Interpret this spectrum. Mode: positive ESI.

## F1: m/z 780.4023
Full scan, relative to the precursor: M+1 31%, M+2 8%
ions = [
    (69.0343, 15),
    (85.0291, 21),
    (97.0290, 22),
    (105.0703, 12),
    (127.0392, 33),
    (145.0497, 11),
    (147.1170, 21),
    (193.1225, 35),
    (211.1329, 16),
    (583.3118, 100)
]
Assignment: Low-mass fragments fit 147.1170 C11H15+, 127.0392 C6H7O3+, 105.0703 C8H9+, 97.0290 C5H5O2+, 85.0291 C4H5O2+, 69.0343 C4H5O+. No formula scored well. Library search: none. RT = 179 s

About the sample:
Organism: Homo sapiens
MS platform: Thermo Q Exactive HF hybrid Orbitrap
Study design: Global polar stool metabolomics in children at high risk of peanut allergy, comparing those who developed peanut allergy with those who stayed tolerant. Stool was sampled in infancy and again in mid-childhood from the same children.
This injection: material: feces; time: infancy; clinical group: peanut allergic; allergic infant: Allergic infant; chromatography: HILIC; SeQuant ZIC-pHILIC (150 x 2.1 mm,5um)
Title: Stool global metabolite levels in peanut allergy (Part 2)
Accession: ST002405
